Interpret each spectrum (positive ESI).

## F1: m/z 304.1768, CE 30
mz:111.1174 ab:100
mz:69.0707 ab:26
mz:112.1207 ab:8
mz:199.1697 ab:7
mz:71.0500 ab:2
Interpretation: Tentatively N=C(N)NCCCC1NC(=O)C(Cc2ccccc2)NC1=O or a related isomer (C15H21N5O2, [M+H]+). This spectrum alone may not be enough to confirm it. (p = 0.52) The spectrum may be mixed. RT 34.4 min.
Peaks:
  69.0707: C5H9+
  111.1174: C8H15+
Possible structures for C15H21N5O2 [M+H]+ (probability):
  N=C(N)NCCCC1NC(=O)C(Cc2ccccc2)NC1=O: 0.52
  not listed: 0.48

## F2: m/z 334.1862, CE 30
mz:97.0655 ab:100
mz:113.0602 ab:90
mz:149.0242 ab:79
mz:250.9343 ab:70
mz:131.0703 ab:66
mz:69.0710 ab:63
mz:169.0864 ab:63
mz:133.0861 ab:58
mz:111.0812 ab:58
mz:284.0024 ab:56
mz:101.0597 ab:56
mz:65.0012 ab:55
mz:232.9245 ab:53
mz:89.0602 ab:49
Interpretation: Ion formula probably C15H28NO7+. This spectrum alone may not be enough to confirm it. (p = 0.82). RT 34.7 min.
Peaks:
  69.0710: C5H9+
  89.0602: C4H9O2+
  97.0655: C6H9O+
  101.0597: C5H9O2+
  111.0812: C7H11O+
  113.0602: C6H9O2+
  131.0703: C6H11O3+
  133.0861: C6H13O3+
  149.0242: C8H5O3+
  169.0864: C9H13O3+

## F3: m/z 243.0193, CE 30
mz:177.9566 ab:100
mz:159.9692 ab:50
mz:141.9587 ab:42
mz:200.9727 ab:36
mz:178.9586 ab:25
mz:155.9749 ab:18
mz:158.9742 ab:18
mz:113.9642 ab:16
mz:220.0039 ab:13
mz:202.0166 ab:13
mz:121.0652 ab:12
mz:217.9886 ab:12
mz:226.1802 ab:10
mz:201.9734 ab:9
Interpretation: Reads as inorganic or metal-containing ion. (p = 0.80). RT 35.3 min.

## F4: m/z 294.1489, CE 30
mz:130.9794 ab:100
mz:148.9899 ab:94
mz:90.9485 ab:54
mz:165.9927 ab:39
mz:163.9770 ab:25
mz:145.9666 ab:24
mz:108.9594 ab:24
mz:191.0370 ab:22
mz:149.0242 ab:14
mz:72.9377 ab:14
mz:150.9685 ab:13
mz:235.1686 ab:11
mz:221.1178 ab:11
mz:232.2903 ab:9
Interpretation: Reads as iron adduct ion (FeC12H30O4+). (p = 0.76). RT 34.9 min.

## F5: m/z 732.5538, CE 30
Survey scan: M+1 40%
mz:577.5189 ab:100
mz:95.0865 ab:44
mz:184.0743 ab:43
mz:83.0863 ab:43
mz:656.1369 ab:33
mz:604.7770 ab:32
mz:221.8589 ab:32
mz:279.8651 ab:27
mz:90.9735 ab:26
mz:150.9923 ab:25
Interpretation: Composition C40H79NO8P+; not identified further. RT 35.2 min.

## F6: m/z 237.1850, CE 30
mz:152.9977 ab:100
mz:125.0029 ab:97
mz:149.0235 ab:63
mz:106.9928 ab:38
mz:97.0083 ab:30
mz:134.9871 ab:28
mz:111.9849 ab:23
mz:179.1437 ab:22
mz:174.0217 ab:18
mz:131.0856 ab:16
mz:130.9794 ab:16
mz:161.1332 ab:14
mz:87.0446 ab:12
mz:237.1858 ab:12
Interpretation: Ion formula probably C15H25O2+. This spectrum alone may not be enough to confirm it. Much of the strong signal is not assigned to this ion. The spectrum may be mixed. RT 34.9 min.

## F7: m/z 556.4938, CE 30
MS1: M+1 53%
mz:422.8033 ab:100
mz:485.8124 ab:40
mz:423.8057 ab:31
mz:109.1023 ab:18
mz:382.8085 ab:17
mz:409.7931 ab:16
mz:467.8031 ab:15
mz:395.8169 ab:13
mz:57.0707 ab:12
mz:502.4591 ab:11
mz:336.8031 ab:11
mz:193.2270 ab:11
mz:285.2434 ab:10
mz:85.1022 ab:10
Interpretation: Composition C33H66NO5+; not identified further. A better scan would help confirm this. Much of the strong signal is not assigned to this ion. RT 34.4 min.

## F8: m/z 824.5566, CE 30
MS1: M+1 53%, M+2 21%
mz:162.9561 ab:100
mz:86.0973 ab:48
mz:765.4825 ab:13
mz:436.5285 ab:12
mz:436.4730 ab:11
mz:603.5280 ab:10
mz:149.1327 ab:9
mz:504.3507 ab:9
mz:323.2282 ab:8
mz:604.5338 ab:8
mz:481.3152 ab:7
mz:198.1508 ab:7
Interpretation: Tentatively the lipid PC 36:2 (C44H84NO8P, [M+K]+). (p = 0.58). RT 35.0 min.
Peaks:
  86.0973: C5H12N+
  149.1327: C11H17+
  162.9561: C2H5KO4P+

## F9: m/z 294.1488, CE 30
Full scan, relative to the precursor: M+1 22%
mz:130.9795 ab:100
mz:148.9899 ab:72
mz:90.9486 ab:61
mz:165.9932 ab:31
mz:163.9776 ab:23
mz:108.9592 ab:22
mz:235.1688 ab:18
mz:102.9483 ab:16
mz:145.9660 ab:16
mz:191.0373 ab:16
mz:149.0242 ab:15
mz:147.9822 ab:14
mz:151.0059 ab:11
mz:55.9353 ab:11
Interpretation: Reads as iron adduct ion (FeC12H30O4+). (p = 0.83). RT 35.3 min.

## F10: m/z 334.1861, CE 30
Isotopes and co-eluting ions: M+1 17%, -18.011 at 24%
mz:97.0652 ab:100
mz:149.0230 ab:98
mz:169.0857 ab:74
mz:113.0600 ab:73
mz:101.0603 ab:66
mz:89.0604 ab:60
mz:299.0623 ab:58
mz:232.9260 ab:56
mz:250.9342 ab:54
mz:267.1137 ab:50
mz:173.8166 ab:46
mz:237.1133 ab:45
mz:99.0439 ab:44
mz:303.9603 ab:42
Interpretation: Ion formula probably C15H28NO7+. (p = 0.54). RT 33.9 min.
Peaks:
  89.0604: C4H9O2+
  97.0652: C6H9O+
  99.0439: C5H7O2+
  101.0603: C5H9O2+
  113.0600: C6H9O2+
  149.0230: C8H5O3+
  169.0857: C9H13O3+
  237.1133: C13H17O4+ (loss of C2H11NO3)

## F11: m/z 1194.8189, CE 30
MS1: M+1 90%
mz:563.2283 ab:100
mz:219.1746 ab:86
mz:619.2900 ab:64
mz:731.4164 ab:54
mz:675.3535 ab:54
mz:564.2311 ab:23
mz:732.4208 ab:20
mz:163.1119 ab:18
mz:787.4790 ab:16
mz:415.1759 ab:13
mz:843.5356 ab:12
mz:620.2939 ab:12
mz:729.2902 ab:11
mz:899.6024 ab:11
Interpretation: Ion formula probably C73H112NO12+. RT 34.1 min.

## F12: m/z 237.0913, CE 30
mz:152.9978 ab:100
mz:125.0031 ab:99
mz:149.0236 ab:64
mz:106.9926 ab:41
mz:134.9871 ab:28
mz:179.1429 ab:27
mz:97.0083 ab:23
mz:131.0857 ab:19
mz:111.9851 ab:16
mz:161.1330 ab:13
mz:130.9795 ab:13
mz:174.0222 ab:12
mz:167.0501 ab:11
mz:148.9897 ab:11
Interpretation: Not annotated. The spectrum may be mixed. RT 34.5 min.

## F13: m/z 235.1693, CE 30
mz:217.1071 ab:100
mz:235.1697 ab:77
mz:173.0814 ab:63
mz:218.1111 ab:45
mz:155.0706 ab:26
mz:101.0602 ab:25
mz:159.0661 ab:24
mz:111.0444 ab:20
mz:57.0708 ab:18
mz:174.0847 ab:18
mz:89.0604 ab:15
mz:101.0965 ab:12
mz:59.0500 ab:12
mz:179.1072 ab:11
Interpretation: Ion formula probably C15H23O2+. This spectrum alone may not be enough to confirm it. Much of the strong signal is not assigned to this ion. RT 34.9 min.

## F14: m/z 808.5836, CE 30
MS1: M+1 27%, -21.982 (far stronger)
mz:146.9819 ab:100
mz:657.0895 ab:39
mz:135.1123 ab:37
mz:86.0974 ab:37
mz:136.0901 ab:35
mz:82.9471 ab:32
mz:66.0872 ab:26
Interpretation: Ion formula probably C44H84NNaO8P+. A better scan would help confirm this. Much of the strong signal is not assigned to this ion. RT 35.4 min.

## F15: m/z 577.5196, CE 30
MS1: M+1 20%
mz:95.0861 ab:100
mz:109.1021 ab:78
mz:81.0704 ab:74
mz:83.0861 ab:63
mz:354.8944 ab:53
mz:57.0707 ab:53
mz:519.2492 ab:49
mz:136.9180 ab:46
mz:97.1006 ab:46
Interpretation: Ion formula probably C37H69O4+. Likely class: Glycerolipids. (p = 0.86). RT 35.2 min.
Peaks:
  57.0707: C4H9+
  81.0704: C6H9+
  83.0861: C6H11+
  95.0861: C7H11+
  97.1006: C7H13+
  109.1021: C8H13+

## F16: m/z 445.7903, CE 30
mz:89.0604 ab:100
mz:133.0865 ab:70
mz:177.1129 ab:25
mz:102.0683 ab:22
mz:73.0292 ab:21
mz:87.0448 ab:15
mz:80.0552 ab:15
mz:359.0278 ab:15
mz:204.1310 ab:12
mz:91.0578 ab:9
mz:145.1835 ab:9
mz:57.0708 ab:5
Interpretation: Unknown. The spectrum may be mixed. RT 34.4 min.

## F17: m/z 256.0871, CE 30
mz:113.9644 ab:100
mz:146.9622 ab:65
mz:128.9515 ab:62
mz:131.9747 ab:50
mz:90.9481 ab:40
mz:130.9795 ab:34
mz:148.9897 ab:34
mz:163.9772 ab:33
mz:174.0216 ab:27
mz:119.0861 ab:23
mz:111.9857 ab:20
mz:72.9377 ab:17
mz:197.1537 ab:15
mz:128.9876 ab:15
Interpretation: Reads as iron adduct ion (FeC10H20N2O2+). (p = 0.95). RT 34.4 min.

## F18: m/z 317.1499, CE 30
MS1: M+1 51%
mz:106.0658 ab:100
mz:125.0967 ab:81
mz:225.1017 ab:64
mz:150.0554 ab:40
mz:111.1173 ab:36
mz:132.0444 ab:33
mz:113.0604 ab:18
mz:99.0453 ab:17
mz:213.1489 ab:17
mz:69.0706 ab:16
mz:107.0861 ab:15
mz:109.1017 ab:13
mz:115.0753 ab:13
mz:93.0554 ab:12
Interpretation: Unassigned. RT 35.3 min.

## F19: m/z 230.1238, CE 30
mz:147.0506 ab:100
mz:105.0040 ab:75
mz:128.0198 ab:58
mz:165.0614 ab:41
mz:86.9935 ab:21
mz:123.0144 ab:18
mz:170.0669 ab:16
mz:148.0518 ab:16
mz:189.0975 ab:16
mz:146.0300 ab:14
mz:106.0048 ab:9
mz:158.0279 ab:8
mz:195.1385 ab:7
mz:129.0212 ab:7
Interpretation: Unknown. RT 34.1 min.

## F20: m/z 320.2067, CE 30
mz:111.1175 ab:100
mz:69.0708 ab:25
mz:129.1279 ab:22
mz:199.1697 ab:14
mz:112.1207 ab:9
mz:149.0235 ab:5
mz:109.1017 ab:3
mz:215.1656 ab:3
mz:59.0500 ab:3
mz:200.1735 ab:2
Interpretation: Likely formula C15H26O6 ([M+NH4]+, ion C15H30NO6+). (p = 0.78) The spectrum may be mixed. RT 34.0 min.
Peaks:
  69.0708: C5H9+
  111.1175: C8H15+
  129.1279: C8H17O+
  149.0235: C8H5O3+
  199.1697: C12H23O2+

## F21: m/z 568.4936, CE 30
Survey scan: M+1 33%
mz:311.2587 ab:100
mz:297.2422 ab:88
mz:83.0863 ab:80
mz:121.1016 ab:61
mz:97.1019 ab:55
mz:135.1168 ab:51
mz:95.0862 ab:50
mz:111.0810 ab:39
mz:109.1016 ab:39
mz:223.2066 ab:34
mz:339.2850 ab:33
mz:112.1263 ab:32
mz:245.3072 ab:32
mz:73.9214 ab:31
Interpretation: Likely formula C34H62O5 ([M+NH4]+, ion C34H66NO5+). (p = 0.76). RT 34.4 min.
Peaks:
  83.0863: C6H11+
  95.0862: C7H11+
  97.1019: C7H13+
  109.1016: C8H13+
  111.0810: C7H11O+
  121.1016: C9H13+
  135.1168: C10H15+
  223.2066: C15H27O+
  311.2587: C19H35O3+

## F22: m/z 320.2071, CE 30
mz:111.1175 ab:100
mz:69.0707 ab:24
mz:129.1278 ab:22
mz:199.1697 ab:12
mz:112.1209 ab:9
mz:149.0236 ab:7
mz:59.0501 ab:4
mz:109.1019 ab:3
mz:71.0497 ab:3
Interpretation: Likely formula C15H26O6 ([M+NH4]+, ion C15H30NO6+). (p = 0.78) The spectrum may be mixed. RT 34.6 min.
Peaks:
  69.0707: C5H9+
  111.1175: C8H15+
  129.1278: C8H17O+
  149.0236: C8H5O3+
  199.1697: C12H23O2+

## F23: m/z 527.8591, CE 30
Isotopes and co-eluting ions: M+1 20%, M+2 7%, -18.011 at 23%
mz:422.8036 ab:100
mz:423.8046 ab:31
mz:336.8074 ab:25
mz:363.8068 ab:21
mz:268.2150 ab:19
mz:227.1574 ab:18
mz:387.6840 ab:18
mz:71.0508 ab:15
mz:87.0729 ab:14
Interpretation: Reads as inorganic or metal-containing ion. (p = 0.80). RT 34.2 min.

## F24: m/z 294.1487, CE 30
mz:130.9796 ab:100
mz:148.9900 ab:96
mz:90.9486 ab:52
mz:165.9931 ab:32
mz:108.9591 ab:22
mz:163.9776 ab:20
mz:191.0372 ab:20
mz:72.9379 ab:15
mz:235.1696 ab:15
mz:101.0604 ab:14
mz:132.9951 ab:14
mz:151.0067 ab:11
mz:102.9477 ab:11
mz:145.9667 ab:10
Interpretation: Reads as iron adduct ion (FeC12H30O4+). (p = 0.83). RT 34.4 min.

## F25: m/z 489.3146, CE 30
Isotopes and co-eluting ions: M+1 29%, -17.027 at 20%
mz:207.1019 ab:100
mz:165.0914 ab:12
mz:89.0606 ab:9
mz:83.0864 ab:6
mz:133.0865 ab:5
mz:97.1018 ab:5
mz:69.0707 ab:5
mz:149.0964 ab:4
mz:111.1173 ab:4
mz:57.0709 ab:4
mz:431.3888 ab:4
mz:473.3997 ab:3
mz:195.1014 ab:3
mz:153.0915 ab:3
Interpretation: Unknown. RT 35.2 min.

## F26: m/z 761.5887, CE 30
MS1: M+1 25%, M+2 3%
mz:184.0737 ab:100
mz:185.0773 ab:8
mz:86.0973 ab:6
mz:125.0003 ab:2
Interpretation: Probably PC 34:1, C42H82NO8P, as [M+H]+. The selected precursor is its M+1 isotope peak. (p = 0.87). RT 34.3 min.

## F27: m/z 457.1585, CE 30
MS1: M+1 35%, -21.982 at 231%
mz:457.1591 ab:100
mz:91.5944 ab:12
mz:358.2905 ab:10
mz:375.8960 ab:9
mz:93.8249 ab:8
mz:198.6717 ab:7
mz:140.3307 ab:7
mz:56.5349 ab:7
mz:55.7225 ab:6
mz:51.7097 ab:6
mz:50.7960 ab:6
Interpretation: Ion formula probably C21H26N2NaO8+. Another ion of the same compound would help confirm this. RT 34.6 min.

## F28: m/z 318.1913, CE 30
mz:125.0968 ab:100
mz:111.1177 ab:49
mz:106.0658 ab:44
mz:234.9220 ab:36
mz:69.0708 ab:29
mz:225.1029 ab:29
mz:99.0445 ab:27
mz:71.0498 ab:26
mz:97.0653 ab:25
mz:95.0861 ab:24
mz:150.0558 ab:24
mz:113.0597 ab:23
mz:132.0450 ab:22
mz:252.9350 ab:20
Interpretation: Ion formula probably C15H28NO6+. (p = 0.78) The spectrum may be mixed. RT 34.5 min.
Peaks:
  69.0708: C5H9+
  71.0498: C4H7O+
  95.0861: C7H11+
  97.0653: C6H9O+
  99.0445: C5H7O2+
  111.1177: C8H15+
  113.0597: C6H9O2+
  125.0968: C8H13O+
  150.0558: C8H8NO2+

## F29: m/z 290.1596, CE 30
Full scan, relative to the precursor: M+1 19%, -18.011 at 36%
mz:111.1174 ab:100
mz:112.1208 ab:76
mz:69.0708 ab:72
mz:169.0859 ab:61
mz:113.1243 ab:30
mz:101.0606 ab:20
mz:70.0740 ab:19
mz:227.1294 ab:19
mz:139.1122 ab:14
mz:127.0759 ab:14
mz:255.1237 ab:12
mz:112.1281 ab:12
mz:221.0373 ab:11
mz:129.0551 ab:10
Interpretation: Ion formula probably C13H24NO6+. (p = 0.64). RT 35.3 min.
Peaks:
  69.0708: C5H9+
  101.0606: C5H9O2+
  111.1174: C8H15+
  127.0759: C7H11O2+
  129.0551: C6H9O3+
  139.1122: C9H15O+
  169.0859: C9H13O3+
  255.1237: C13H19O5+ (loss of H2O + NH3)

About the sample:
Species named by the depositors: Reticulitermes speratus
Mass spectrometer: Q Exactive
This injection: isolate: QF_MT552; tissue: Queen food; organism: Reticulitermes speratus
Accession: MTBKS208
